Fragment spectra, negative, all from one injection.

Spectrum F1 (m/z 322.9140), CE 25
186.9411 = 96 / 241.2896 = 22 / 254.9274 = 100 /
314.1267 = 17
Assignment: Reads as salt cluster ion (C2H6O7F3Na2K2-). A better scan would help confirm this. Estimated probability 0.95. Observed at 4.3 min.

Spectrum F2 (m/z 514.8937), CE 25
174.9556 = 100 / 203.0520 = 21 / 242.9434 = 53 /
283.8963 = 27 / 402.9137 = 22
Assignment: Reads as inorganic or metal-containing ion. Estimated probability 0.65. Observed at 4.3 min.

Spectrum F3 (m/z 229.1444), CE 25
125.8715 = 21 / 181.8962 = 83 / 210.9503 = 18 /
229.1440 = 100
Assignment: Best ion formula, uncertain: C12H21O4-. A better scan would help confirm this. Observed at 4.3 min.

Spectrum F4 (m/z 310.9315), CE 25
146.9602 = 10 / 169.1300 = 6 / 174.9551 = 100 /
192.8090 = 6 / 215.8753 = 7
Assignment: Reads as inorganic or metal-containing ion. Estimated probability 0.65. The spectrum may be mixed. Observed at 4.3 min.

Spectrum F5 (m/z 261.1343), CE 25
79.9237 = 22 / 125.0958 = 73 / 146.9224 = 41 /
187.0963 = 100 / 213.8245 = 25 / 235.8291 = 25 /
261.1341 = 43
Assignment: The ion is C12H21O6-. A better scan would help confirm this. Observed at 4.3 min.

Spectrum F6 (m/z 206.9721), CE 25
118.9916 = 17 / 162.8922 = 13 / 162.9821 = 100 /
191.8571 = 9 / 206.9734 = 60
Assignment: Reads as inorganic or metal-containing ion. Estimated probability 0.80. The spectrum may be mixed. Observed at 4.3 min.

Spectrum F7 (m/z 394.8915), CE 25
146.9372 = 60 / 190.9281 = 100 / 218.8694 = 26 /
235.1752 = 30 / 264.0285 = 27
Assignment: Reads as inorganic or metal-containing ion. Estimated probability 0.65. Observed at 4.3 min.

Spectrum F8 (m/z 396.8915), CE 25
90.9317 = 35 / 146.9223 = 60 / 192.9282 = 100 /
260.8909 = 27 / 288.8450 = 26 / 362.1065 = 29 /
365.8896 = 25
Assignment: Reads as inorganic or metal-containing ion. A better scan would help confirm this. Estimated probability 0.78. Observed at 4.3 min.

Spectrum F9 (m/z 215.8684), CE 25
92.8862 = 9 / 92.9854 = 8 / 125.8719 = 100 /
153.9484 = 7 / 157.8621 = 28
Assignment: Reads as inorganic or metal-containing ion. Estimated probability 0.65. Observed at 4.3 min.

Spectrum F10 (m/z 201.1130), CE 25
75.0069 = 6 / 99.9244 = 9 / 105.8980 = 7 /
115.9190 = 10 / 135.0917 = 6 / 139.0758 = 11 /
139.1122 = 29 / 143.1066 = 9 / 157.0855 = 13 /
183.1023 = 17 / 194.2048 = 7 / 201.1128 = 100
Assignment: Best ion formula, uncertain: C10H17O4-. A better scan would help confirm this. The spectrum may be mixed. Observed at 4.3 min.

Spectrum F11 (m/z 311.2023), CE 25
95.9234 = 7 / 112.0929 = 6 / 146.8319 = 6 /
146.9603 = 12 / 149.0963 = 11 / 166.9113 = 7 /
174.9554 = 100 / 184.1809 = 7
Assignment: Best ion formula, uncertain: C21H27O2-. Some main peaks are unassigned, so the spectrum may be mixed. The spectrum may be mixed. Observed at 4.3 min.

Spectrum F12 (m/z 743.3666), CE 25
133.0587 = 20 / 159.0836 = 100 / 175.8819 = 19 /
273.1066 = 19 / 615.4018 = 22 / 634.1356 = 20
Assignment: Formula: undetermined. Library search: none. Observed at 4.3 min.

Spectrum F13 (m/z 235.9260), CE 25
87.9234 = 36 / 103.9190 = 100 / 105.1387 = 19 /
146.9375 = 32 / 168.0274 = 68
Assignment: Reads as inorganic or metal-containing ion. Estimated probability 0.65. Observed at 4.3 min.

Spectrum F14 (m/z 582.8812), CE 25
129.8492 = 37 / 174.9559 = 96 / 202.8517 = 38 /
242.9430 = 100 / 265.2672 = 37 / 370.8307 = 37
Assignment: Reads as inorganic or metal-containing ion. Estimated probability 0.65. Observed at 4.2 min.

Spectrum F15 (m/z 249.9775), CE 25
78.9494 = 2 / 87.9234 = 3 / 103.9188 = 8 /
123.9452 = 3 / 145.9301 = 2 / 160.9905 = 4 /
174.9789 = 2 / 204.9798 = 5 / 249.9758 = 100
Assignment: Reads as inorganic or metal-containing ion. Estimated probability 0.80. Observed at 4.3 min.

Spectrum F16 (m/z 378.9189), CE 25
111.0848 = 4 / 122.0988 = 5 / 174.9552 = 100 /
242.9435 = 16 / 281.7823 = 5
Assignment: Reads as inorganic or metal-containing ion. Estimated probability 0.65. Observed at 4.3 min.

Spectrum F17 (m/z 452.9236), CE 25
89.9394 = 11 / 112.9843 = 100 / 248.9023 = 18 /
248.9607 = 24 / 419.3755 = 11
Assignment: Reads as inorganic or metal-containing ion. Estimated probability 0.65. Observed at 4.3 min.

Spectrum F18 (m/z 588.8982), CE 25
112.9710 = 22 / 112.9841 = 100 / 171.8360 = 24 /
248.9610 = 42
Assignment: Reads as inorganic or metal-containing ion. Estimated probability 0.65. Observed at 4.2 min.

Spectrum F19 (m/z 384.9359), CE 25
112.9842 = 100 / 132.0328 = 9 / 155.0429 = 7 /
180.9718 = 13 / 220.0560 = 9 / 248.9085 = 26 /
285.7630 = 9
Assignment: Reads as salt cluster ion (C6O6F9Na2-). Estimated probability 0.94. Observed at 4.4 min.

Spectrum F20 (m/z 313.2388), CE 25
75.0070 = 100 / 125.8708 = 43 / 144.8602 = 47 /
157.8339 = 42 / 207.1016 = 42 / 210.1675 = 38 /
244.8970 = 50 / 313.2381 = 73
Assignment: Best ion formula, uncertain: C18H33O4-. A better scan would help confirm this. Some main peaks are unassigned, so the spectrum may be mixed. Observed at 4.3 min.

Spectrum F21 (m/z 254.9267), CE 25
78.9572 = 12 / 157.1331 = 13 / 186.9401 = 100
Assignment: Reads as inorganic or metal-containing ion. A better scan would help confirm this. Estimated probability 0.78. The spectrum may be mixed. Observed at 4.3 min.

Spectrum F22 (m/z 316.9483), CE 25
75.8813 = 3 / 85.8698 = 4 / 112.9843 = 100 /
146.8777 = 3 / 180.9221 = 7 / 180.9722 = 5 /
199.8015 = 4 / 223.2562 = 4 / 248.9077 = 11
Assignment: Reads as inorganic or metal-containing ion. Estimated probability 0.80. Observed at 4.3 min.

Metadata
Source: Homo sapiens
MS platform: Thermo Q Exactive Orbitrap
Sample metadata: blank injection
Genotype: control shRNA (shNC)
Strain: RCC4
Material: renal cancer cells
Method: negative ion mode
Medium: DMEM with 10% fetal bovine serum
Extract: methanol-chloroform lipid extraction
Project: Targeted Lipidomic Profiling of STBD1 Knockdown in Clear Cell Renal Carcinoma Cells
